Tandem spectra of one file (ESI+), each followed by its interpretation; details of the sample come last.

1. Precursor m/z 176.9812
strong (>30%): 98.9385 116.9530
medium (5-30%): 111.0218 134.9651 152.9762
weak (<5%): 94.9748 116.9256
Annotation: Likely inorganic or metal-containing ion. Estimated probability 0.80. Retention time: 8 s.

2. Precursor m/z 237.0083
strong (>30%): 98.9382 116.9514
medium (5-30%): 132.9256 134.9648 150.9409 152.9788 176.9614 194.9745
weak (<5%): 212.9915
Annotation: Likely inorganic or metal-containing ion. Estimated probability 0.80. Retention time: 12 s.

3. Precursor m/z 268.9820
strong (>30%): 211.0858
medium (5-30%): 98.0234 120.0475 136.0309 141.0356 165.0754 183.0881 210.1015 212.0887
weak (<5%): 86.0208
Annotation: Likely inorganic or metal-containing ion. This scan alone may not settle the call. Estimated probability 0.78. Retention time: 14 s.

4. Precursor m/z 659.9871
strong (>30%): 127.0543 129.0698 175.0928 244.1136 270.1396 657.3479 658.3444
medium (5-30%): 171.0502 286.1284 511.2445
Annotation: Small ions: 129.0698 C10H9+, 127.0543 C10H7+. No confident formula. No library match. Retention time: 15 s.

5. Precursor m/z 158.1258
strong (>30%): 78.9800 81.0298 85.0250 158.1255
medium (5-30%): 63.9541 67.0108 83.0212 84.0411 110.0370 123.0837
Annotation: No confident formula. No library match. Retention time: 17 s.

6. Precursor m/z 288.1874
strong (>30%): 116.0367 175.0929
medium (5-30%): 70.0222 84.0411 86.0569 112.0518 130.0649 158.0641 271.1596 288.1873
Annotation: Precursor loses NH3 to 271.1596. No confident formula. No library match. Retention time: 19 s.

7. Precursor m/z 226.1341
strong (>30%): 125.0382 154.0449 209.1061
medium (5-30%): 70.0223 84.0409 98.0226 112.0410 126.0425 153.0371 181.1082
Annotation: Ion formula probably C14H16N3+. This scan alone may not settle the call. Retention time: 22 s.

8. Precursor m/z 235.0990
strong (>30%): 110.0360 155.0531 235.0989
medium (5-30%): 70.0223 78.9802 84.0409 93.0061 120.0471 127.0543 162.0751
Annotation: Small ions: 127.0543 C10H7+. No confident formula. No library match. Retention time: 23 s.

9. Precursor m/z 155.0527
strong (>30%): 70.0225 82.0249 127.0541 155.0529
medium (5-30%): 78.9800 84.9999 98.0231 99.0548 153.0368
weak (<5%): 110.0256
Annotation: No confident formula. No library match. Retention time: 24 s.

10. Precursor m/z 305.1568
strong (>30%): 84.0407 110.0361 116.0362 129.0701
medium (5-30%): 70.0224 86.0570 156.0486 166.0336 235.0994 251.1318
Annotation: Small ions: 129.0701 C10H9+. No confident formula. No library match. Retention time: 30 s.

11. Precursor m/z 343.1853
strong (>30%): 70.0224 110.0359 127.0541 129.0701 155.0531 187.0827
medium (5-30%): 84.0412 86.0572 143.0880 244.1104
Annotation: Small ions: 129.0701 C10H9+, 127.0541 C10H7+. No confident formula. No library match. Retention time: 30 s.

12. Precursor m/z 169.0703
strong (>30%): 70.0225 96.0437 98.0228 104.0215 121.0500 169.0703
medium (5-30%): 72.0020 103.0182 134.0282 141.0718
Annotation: Small ions: 98.0228 C4H4NO2+. No confident formula. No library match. Retention time: 31 s.

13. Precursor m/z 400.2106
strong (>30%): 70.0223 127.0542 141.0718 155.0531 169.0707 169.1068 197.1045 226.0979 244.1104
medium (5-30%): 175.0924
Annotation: Small ions: 127.0542 C10H7+. No confident formula. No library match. Retention time: 34 s.

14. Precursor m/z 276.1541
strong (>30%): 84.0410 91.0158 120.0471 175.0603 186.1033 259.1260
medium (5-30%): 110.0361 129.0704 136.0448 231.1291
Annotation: Precursor loses NH3 to 259.1260. Small ions: 129.0704 C10H9+. No confident formula. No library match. Retention time: 38 s.

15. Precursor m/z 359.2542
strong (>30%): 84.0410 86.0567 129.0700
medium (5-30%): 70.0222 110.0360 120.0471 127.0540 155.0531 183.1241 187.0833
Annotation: Small ions: 129.0700 C10H9+, 127.0540 C10H7+. No confident formula. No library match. Retention time: 39 s.

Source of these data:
Organism: Paenibacillus
Acquired on: impact HD
Study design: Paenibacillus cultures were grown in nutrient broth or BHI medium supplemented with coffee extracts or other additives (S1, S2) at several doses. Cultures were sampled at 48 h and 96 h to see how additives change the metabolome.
Run details: material: bacterial culture extract; time: 96 h; medium: Nutrient Broth
Dataset: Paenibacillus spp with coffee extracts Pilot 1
